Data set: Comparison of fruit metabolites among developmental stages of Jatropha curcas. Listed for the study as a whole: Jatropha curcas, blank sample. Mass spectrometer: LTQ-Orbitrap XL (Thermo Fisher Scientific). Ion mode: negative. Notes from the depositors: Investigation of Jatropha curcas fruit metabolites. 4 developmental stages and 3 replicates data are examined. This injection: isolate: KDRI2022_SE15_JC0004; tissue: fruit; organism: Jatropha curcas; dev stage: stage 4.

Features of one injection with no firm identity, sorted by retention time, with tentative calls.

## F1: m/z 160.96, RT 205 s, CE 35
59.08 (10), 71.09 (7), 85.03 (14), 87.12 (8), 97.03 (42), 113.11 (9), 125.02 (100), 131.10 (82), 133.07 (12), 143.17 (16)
Ion formula probably C6H3Cl2O-. Possibly formed in the source.

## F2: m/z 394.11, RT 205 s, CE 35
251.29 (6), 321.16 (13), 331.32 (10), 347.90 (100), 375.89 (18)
Ion formula probably C17H20N3O6S-. This ion alone may not settle the call.

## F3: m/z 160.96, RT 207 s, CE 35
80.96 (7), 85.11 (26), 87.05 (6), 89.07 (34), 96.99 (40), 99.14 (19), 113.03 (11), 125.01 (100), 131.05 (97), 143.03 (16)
Ion formula probably C6H3Cl2O-. Possibly formed in the source.

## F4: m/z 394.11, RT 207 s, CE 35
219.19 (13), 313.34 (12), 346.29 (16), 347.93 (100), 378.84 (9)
Ion formula probably C17H20N3O6S-. This ion alone may not settle the call.

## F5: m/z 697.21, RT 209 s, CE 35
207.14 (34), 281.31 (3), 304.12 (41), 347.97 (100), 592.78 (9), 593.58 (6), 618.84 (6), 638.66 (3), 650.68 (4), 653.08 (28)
[2M-H]- of C16H19N3O4S; a weak lead is Ampicillin, CC1(C)SC2C(NC(=O)C(N)c3ccccc3)C(=O)N2C1C(=O)O or something close to it. This ion alone may not settle the call. Confidence 0.63.

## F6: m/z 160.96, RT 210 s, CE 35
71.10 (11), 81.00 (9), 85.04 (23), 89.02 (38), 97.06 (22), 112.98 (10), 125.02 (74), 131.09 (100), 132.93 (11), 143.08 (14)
Ion formula probably C6H3Cl2O-. Possibly formed in the source.

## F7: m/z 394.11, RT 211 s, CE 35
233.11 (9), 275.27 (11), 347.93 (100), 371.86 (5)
Ion formula probably C17H20N3O6S-. This ion alone may not settle the call.

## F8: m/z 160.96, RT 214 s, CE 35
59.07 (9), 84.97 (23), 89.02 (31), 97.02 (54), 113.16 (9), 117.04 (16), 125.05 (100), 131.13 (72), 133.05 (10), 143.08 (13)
The ion is C6H3Cl2O-. Possibly formed in the source.

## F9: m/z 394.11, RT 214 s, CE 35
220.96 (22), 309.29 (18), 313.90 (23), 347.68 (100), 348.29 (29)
Ion formula probably C17H20N3O6S-. This ion alone may not settle the call.

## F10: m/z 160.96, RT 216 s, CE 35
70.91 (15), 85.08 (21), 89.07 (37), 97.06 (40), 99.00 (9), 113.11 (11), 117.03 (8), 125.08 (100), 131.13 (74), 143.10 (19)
The ion is C6H3Cl2O-. Possibly formed in the source.

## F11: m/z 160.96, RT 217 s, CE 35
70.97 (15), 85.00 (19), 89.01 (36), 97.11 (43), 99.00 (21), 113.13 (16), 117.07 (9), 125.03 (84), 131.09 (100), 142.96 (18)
The ion is C6H3Cl2O-. Possibly formed in the source.

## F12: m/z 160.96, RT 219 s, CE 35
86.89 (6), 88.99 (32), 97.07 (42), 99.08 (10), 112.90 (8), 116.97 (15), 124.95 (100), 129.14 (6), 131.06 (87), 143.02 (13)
The ion is C6H3Cl2O-. Possibly formed in the source.

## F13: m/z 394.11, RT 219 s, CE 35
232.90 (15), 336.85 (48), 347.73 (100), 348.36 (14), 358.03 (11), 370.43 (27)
Ion formula probably C17H20N3O6S-. This ion alone may not settle the call.

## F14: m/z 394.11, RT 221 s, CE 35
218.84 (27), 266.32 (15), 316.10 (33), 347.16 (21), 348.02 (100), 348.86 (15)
Ion formula probably C17H20N3O6S-. This ion alone may not settle the call.

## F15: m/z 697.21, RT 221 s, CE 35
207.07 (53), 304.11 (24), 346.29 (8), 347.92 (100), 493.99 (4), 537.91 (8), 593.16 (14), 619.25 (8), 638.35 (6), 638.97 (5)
[2M-H]- of C16H19N3O4S; a weak lead is Ampicillin, CC1(C)SC2C(NC(=O)C(N)c3ccccc3)C(=O)N2C1C(=O)O or something close to it. This ion alone may not settle the call. Confidence 0.56.

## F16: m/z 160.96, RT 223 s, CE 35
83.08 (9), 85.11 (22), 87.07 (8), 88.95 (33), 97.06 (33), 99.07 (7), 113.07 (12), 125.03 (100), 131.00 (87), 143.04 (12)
Ion formula probably C6H3Cl2O-. Possibly formed in the source.

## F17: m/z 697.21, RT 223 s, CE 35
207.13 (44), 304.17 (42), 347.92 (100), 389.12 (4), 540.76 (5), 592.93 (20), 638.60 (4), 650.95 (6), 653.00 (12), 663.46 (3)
[2M-H]- of C16H19N3O4S; a weak lead is Ampicillin, CC1(C)SC2C(NC(=O)C(N)c3ccccc3)C(=O)N2C1C(=O)O or something close to it. This ion alone may not settle the call. Confidence 0.58.

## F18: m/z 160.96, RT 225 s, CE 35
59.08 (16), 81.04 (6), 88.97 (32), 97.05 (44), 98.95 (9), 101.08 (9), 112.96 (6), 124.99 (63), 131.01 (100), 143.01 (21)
The ion is C6H3Cl2O-. Possibly formed in the source.

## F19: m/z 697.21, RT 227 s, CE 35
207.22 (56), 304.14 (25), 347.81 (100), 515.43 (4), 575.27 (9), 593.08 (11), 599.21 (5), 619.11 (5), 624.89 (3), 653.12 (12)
Ion formula probably C32H37N6O8S2-. This ion alone may not settle the call.

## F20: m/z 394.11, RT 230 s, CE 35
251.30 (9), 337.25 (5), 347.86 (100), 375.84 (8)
Ion formula probably C17H20N3O6S-. This ion alone may not settle the call.

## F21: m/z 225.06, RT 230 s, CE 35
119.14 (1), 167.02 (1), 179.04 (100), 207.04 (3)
Ion formula probably C7H13O8-. A better scan would help confirm this.

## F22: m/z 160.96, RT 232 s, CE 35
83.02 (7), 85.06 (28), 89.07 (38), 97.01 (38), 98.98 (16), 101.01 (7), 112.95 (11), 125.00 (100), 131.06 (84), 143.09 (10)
Ion formula probably C6H3Cl2O-. Possibly formed in the source.

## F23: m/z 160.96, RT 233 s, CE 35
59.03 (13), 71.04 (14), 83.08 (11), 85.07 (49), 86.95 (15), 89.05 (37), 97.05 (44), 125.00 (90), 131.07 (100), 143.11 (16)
Ion formula probably C6H3Cl2O-. Possibly formed in the source.

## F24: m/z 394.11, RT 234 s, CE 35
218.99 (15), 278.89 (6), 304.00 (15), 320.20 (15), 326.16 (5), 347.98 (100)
Ion formula probably C17H20N3O6S-. This ion alone may not settle the call.

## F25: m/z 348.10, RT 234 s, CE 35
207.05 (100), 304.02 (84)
[M-H]- of C16H19N3O4S; a weak lead is Ampicillin, CC1(C)SC2C(NC(=O)C(N)c3ccccc3)C(=O)N2C1C(=O)O or something close to it. A better scan would help confirm this. Confidence 0.56.
Chance of each structure for C16H19N3O4S [M-H]-: Ampicillin, CC1(C)SC2C(NC(=O)C(N)c3ccccc3)C(=O)N2C1C(=O)O 0.56 | CC1(C)SC2CN(NC(=O)Cc3ccccc3)C(=O)N2C1C(=O)O 0.06 | Penicillin T, CC1(C)SC2C(NC(=O)Cc3ccc(N)cc3)C(=O)N2C1C(=O)O 0.06 | cephradine, CC1=C(C(=O)O)N2C(=O)C(NC(=O)C(N)C3=CCC=CC3)C2SC1 0.04 | something else 0.28

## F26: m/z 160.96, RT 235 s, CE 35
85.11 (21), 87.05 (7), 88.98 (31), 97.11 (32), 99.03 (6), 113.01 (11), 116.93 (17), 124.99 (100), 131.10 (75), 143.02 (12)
Ion formula probably C6H3Cl2O-. Possibly formed in the source.

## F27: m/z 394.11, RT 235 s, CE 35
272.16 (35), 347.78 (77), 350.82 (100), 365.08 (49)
Ion formula probably C17H20N3O6S-. This ion alone may not settle the call.

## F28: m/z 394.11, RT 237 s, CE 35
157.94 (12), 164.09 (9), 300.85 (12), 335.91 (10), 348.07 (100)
Ion formula probably C17H20N3O6S-. This ion alone may not settle the call. Confidence 0.81.

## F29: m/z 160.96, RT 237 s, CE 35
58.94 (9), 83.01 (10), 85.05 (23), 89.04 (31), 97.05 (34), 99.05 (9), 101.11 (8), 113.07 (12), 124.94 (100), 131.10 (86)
The ion is C6H3Cl2O-. Possibly formed in the source.

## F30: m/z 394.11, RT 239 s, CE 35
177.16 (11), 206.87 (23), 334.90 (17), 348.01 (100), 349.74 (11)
Ion formula probably C17H20N3O6S-. This ion alone may not settle the call.
